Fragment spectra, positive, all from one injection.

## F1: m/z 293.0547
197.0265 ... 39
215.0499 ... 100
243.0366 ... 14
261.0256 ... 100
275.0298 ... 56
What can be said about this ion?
Likely inorganic or metal-containing ion. A better scan would help confirm this. Estimated probability 0.78. Elutes at 2.4 min.

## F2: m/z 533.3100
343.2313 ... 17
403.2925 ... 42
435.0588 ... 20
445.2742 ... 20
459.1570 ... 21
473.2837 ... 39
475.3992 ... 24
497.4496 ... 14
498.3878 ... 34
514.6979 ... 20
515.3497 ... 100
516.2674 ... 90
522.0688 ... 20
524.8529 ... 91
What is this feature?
Ion formula probably C30H45O8+. Some main peaks are unassigned, so the spectrum may be mixed. Elutes at 2.0 min.

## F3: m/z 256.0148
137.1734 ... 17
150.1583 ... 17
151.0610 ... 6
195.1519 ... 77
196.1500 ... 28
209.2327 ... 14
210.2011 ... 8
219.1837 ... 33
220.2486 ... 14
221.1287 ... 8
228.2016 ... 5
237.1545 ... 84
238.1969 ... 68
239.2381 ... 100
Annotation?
Ion formula probably C9H8Cl2N5+. Elutes at 2.5 min.

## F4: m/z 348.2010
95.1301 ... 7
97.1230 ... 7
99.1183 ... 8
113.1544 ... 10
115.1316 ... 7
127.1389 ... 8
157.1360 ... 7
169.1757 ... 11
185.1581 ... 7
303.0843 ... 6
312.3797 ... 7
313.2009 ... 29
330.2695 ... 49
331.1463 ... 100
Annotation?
Ion formula probably C16H30NO7+. A better scan would help confirm this. Some main peaks are unassigned, so the spectrum may be mixed. Elutes at 1.9 min.

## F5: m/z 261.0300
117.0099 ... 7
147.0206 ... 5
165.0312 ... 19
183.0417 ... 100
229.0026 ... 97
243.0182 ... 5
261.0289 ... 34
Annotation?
Likely metal adduct ion. Estimated probability 0.72. Elutes at 2.3 min.

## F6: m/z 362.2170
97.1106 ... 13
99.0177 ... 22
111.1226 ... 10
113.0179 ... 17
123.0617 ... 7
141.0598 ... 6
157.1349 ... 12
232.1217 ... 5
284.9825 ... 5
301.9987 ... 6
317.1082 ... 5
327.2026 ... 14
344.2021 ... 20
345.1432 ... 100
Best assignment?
Composition C17H32NO7+; not identified further. A better scan would help confirm this. Some main peaks are unassigned, so the spectrum may be mixed. Elutes at 2.2 min.

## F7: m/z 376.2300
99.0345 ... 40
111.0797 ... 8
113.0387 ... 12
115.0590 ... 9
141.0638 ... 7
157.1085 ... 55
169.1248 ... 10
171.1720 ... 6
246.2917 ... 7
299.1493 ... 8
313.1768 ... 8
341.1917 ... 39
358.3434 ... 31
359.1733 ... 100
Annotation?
Fragments with one fitting formula: 113.0387 C9H5+. No confident formula. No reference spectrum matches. Elutes at 1.9 min.

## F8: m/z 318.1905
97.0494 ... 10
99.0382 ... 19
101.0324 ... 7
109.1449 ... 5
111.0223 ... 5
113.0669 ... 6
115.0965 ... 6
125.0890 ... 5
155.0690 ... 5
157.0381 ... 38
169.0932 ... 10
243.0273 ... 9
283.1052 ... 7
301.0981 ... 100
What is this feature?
Composition C15H28NO6+; not identified further. A better scan would help confirm this. Some main peaks are unassigned, so the spectrum may be mixed. Elutes at 2.0 min.

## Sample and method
Organism: Homo sapiens
Instrument: LTQ Velos ETD
Clinical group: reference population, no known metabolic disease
Method: LC-MS/MS lipidomics positive mode
Material: blood plasma
Study: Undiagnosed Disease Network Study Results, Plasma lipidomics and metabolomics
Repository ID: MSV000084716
